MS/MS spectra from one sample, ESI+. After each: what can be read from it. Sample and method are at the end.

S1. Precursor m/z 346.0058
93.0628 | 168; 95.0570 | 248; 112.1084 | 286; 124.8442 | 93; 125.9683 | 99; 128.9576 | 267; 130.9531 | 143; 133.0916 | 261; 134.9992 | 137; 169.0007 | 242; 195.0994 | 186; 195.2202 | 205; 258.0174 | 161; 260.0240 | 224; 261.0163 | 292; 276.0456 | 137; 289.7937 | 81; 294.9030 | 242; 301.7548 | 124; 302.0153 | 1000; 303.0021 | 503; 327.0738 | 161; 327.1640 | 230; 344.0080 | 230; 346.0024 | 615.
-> Losses from the precursor: HNCO to 303.0021, CO2 to 302.0153. Ranked ion formulas (unconfirmed): C12H13ClN3O3S2+ (score 0.10, explains 53%). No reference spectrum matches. Eluted at 0.2 min.

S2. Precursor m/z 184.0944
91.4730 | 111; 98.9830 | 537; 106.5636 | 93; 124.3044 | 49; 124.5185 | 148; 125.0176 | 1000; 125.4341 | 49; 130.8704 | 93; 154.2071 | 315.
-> Ion formula probably C7H15NNaO3+. This ion alone may not settle the call. Much of the strong signal is not assigned to this ion. Eluted at 1.2 min.

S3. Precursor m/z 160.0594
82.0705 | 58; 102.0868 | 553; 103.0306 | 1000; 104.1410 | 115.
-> Ion formula probably C6H10NO4+. Much of the strong signal is not assigned to this ion. Eluted at 1.5 min.

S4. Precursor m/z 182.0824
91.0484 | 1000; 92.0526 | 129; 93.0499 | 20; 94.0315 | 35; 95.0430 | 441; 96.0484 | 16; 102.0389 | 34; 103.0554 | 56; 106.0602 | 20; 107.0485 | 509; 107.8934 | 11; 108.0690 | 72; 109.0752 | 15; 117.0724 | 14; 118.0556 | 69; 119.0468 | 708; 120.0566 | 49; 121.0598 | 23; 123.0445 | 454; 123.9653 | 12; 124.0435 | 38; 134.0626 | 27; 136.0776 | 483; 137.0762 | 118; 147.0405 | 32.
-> Losses from the precursor: CH2O2 to 136.0776. Small ions: 123.0445 C7H7O2+. Formula: undetermined. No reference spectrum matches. Eluted at 1.6 min.

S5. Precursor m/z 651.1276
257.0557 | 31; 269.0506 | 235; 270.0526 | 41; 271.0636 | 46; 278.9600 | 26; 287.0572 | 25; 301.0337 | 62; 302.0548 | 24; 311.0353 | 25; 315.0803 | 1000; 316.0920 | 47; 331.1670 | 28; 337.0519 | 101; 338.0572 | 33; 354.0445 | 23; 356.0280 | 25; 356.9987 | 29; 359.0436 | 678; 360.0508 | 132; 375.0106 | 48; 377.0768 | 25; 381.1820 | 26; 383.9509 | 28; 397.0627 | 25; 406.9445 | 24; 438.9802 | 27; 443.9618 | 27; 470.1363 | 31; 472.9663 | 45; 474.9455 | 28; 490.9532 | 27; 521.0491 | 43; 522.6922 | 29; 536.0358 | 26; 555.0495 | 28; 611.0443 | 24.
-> Ranked ion formulas (unconfirmed): C30H28NaO15+ (score 0.22, explains 91%). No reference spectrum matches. Eluted at 1.6 min.

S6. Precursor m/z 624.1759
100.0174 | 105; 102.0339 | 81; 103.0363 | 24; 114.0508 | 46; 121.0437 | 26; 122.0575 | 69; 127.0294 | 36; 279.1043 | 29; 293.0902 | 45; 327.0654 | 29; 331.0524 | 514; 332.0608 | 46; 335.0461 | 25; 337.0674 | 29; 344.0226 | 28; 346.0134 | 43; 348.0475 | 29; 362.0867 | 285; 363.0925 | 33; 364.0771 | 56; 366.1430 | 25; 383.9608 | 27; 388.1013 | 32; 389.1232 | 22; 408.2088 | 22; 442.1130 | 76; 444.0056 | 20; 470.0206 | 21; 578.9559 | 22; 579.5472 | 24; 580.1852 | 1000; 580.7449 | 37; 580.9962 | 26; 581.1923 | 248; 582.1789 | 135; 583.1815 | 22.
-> Losses from the precursor: CO2 to 580.1852. Small ions: 102.0339 C7H4N+. Formula: undetermined. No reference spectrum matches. Eluted at 1.9 min.

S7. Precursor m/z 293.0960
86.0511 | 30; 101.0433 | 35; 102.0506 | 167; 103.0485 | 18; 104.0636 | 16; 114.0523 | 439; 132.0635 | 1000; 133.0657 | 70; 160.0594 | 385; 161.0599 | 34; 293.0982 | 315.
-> Composition C10H17N2O8+; not identified further. This scan alone may not settle the call. Eluted at 2.0 min.

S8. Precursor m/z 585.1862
102.0557 | 43; 114.0535 | 128 [C5H8NO2+]; 115.0703 | 13; 116.0666 | 15; 132.0653 | 205 [C5H10NO3+]; 134.0674 | 20; 160.0579 | 52; 291.0419 | 13; 292.8377 | 16; 293.0960 | 1000 [C10H17N2O8+]; 294.1111 | 120 [C18H16NO3+]; 314.8349 | 12; 346.0352 | 16; 373.9580 | 12; 463.1753 | 11; 471.9228 | 15; 483.1398 | 15; 538.1727 | 16.
-> [2M+H]+ of C10H16N2O8; best candidate, uncertain: EDTA, O=C(O)CN(CCN(CC(=O)O)CC(=O)O)CC(=O)O. This ion alone may not settle the call. Eluted at 2.3 min.

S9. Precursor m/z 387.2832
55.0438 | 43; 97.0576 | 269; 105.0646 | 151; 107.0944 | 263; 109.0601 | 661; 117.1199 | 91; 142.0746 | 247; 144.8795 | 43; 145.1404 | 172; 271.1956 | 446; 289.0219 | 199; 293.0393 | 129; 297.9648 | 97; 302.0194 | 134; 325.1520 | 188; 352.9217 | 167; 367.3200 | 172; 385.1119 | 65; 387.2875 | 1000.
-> Ion formula probably C25H39O3+. This scan alone may not settle the call. Much of the strong signal is not assigned to this ion. Eluted at 2.8 min.

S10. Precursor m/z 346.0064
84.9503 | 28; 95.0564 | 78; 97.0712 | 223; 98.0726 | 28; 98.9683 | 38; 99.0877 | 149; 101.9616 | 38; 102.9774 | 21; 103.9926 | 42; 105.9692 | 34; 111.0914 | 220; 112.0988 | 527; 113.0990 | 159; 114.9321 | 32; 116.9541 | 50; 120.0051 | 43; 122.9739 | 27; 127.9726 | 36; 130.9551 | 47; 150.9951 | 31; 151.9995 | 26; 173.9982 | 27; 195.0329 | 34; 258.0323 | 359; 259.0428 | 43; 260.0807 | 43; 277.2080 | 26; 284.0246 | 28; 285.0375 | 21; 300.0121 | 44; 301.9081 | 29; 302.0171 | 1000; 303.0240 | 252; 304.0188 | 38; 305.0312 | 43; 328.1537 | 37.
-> Losses from the precursor: CO2 to 302.0171. Small ions: 111.0914 C6H11N2+. Formula: undetermined. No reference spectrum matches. Eluted at 2.8 min.

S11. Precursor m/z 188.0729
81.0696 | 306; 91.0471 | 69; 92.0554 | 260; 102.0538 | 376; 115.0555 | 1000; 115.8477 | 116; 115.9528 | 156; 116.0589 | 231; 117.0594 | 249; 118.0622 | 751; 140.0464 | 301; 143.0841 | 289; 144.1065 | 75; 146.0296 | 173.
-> Small ions: 102.0538 C4H8NO2+, 81.0696 C6H9+. Formula: undetermined. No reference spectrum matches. Eluted at 3.3 min.

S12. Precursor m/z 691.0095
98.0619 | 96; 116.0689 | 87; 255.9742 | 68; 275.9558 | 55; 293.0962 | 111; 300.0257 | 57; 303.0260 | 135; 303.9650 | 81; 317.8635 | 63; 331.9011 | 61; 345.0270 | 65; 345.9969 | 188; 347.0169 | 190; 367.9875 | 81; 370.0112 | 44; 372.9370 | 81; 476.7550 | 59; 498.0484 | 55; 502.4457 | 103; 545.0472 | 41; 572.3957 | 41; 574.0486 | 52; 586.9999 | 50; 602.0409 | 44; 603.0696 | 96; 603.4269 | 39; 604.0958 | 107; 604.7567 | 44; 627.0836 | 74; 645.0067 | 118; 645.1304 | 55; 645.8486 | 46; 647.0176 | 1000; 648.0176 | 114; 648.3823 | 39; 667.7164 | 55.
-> Losses from the precursor: CH2O2 to 645.0067. Small ions: 116.0689 C5H10NO2+. Formula: undetermined. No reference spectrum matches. Eluted at 3.9 min.

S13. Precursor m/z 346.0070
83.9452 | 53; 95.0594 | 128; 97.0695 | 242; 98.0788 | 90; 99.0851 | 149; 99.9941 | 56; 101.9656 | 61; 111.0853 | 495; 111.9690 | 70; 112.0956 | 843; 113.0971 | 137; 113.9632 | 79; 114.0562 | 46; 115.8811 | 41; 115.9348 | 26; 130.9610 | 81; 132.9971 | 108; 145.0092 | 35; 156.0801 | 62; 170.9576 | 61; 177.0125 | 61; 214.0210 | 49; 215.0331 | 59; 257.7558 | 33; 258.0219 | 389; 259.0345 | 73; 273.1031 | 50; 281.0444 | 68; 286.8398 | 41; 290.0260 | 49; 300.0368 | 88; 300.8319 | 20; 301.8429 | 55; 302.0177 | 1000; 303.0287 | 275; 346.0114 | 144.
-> Losses from the precursor: CO2 to 302.0177. Formula: undetermined. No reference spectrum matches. Eluted at 3.9 min.

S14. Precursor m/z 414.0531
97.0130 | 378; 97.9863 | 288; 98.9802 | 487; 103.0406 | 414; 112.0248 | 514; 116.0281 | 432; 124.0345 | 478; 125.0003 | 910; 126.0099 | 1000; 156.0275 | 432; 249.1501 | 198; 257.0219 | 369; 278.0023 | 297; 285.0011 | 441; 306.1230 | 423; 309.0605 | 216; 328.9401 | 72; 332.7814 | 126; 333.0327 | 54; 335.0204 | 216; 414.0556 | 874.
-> Ranked ion formulas (unconfirmed): C16H17FN3O5S2+ (score 0.17, explains 85%). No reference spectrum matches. Eluted at 4.3 min.

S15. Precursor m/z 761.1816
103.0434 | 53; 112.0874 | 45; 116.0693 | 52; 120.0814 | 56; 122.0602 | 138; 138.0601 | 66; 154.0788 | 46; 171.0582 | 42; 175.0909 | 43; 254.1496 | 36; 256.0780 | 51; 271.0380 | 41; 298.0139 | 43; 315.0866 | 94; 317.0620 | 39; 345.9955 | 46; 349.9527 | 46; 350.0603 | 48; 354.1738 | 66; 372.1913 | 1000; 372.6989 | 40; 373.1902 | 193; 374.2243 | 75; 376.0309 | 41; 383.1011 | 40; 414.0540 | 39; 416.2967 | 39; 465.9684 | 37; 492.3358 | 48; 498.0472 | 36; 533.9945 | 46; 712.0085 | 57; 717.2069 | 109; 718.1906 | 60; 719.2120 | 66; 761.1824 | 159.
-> Small ions: 122.0602 C7H8NO+, 120.0814 C8H10N+, 116.0693 C5H10NO2+. Formula: undetermined. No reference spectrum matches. Eluted at 4.9 min.

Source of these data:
Organism or sample type: Homo sapiens
Mass spectrometer: micrOTOF-Q II
Study design: Metabolomics and lipidomics of cells infected with SARS-CoV-2 to find biomarkers of the inflammatory condition.
Method: HPLC-MS, micrOTOF-Q II
Project: Study on the metabolomics and lipidomics approach of cells infected by SARS-CoV-2 virus (Brazil)
Tags: mass spectrometry, metabolomics, lipidomics, SARS-CoV-2
MassIVE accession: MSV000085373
